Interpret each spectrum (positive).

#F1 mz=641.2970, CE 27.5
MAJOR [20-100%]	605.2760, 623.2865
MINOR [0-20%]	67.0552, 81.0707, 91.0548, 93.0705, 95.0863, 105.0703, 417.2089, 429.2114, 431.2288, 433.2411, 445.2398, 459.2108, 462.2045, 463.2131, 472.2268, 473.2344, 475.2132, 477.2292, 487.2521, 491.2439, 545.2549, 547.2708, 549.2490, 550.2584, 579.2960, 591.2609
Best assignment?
Assigned ions: 623.2865 C36H39N4O6+, 605.2760 C36H37N4O5+, 591.2609 C35H35N4O5+. Likely formula C36H40N4O7 ([M+H]+, ion C36H41N4O7+). Class: Tetrapyrroles and derivatives. (p = 0.86).

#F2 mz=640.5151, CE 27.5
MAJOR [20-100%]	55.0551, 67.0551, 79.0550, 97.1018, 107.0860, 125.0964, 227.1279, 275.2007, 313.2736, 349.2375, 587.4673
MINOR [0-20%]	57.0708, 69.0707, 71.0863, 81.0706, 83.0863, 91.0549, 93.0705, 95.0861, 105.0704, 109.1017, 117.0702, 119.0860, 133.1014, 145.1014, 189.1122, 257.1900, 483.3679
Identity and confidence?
Assigned ions: 313.2736 C19H37O3+, 227.1279 C12H19O4+, 97.1018 C7H13+. Tentative composition C37H70NO7+.

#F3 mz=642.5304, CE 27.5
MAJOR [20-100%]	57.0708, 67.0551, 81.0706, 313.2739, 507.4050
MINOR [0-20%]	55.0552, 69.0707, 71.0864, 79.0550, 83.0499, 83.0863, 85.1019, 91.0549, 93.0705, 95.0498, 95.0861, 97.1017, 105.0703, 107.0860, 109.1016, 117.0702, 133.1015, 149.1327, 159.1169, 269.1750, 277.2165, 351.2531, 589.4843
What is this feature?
Candidate ion formulas, none certain: C37H72NO7+ (score 0.59, explains 46%). Low-mass fragments fit 149.1327 C11H17+, 109.1016 C8H13+, 107.0860 C8H11+, 105.0703 C8H9+, 95.0861 C7H11+, 93.0705 C7H9+, 91.0549 C7H7+, 85.1019 C6H13+.

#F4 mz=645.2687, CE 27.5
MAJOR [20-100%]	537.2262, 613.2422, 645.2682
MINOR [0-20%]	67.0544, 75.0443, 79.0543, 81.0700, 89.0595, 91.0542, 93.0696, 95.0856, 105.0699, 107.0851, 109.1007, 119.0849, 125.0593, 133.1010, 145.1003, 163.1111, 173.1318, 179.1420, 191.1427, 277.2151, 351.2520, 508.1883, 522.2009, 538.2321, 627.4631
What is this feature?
Mass differences fit CH4O to 613.2422. Low-mass fragments fit 133.1010 C10H13+.

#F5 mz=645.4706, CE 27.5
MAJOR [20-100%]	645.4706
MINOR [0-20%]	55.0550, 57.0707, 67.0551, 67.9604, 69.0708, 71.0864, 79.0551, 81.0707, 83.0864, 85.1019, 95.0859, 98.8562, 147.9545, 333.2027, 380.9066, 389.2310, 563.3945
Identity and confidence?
Fragments: 389.2310 C21H34NaO5+, 95.0859 C7H11+, 71.0864 C5H11+, 57.0707 C4H9+. Likely formula C37H66O7 ([M+Na]+, ion C37H66NaO7+). (p = 0.71).

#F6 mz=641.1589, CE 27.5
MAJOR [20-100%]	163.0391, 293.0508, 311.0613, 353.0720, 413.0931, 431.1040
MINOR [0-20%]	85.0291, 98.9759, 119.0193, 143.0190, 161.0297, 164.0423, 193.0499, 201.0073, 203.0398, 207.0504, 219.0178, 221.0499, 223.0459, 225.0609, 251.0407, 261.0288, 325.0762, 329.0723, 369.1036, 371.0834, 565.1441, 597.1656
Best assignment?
Candidate ion formulas, none certain: C34H29N2O9S+ (score 0.29, explains 86%). Low-mass fragments fit 85.0291 C4H5O2+.

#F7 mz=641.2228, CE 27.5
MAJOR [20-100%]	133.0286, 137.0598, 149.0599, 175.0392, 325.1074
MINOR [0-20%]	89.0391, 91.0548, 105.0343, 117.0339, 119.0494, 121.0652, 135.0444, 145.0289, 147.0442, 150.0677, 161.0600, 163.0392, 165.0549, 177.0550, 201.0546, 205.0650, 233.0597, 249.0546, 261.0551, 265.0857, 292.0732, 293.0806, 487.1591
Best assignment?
Tentative composition C33H37O13+. (p = 0.60).

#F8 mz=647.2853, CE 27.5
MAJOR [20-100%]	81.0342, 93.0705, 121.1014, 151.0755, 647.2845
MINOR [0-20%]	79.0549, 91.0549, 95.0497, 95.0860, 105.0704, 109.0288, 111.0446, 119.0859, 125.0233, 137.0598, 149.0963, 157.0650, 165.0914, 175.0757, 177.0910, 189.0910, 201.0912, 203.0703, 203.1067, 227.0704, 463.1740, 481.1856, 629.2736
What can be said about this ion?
Main product ions: 151.0755 C9H11O2+, 121.1014 C9H13+, 93.0705 C7H9+, 81.0342 C5H5O+. Tentative composition C37H43O10+. (p = 0.58).
Structure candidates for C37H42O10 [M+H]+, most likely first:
  Gniditrin, C=C(C)C12OC3(c4ccccc4)OC1C1C4OC4(CO)C(O)C4(O)C(=O)C(C)=CC4C1(O3)C(C)C2OC(=O)C=CC=CC=CCCC 0.38
  none of these 0.62

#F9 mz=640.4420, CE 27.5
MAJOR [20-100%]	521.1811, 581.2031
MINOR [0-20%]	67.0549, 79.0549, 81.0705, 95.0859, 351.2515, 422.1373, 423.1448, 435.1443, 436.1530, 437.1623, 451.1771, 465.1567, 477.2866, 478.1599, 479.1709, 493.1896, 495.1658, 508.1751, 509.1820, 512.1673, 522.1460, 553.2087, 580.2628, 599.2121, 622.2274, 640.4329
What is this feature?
Low-mass fragments fit 95.0859 C7H11+, 81.0705 C6H9+, 79.0549 C6H7+, 67.0549 C5H7+.

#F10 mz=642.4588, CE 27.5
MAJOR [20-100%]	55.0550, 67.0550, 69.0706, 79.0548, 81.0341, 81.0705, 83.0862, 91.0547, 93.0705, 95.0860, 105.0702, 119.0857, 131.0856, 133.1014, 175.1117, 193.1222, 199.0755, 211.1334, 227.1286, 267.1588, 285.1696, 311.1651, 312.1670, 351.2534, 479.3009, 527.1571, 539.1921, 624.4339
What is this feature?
Low-mass fragments fit 131.0856 C10H11+, 105.0702 C8H9+, 95.0860 C7H11+, 93.0705 C7H9+, 91.0547 C7H7+, 81.0705 C6H9+, 81.0341 C5H5O+, 79.0548 C6H7+. Commonly read as 91.0547 (benzyl or tropylium), though other structures fit.

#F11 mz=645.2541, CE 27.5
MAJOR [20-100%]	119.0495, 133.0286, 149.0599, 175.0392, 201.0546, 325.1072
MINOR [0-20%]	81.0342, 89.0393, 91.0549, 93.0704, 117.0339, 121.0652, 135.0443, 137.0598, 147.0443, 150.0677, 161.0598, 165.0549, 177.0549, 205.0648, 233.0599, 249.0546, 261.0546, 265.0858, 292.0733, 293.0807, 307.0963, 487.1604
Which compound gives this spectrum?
Tentative composition C33H41O13+. (p = 0.61).

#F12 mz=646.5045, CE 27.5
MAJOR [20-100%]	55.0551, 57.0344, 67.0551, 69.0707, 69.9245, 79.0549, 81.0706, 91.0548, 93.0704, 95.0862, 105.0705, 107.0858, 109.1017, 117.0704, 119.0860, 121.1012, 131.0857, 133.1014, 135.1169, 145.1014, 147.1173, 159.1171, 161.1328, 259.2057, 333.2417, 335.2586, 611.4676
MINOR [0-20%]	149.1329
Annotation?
Tentative composition C39H68NO6+.

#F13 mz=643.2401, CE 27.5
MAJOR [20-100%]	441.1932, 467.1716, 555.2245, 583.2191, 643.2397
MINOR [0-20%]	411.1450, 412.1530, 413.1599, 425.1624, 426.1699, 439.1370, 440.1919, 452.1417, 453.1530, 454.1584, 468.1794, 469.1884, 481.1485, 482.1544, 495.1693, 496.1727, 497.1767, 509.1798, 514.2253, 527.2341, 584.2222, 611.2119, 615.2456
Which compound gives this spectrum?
Likely formula C34H34N4O9 ([M+H]+, ion C34H35N4O9+). (p = 0.80).

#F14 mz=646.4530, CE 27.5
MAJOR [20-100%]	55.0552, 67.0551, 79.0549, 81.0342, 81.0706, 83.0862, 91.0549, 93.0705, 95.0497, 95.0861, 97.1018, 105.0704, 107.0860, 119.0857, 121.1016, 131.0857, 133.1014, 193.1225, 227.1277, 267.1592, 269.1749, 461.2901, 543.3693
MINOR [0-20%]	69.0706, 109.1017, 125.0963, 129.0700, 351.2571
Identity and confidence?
Tentative composition C34H64NO10+. (p = 0.56).

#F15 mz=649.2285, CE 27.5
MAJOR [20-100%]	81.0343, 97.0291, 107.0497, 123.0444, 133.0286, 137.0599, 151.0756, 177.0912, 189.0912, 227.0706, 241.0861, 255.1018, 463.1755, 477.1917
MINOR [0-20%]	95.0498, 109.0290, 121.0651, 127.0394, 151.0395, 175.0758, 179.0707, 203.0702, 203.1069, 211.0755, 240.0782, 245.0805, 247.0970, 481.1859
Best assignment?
Candidate ion formulas, none certain: C35H37O12+ (score 0.77, explains 95%). If right, neutral C35H36O12, [M+H]+. Low-mass fragments fit 127.0394 C6H7O3+, 123.0444 C7H7O2+, 121.0651 C8H9O+, 109.0290 C6H5O2+, 107.0497 C7H7O+, 97.0291 C5H5O2+, 95.0498 C6H7O+.

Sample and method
Species named by the depositors: Forsythia viridissima
Acquired on: Q Exactive
Data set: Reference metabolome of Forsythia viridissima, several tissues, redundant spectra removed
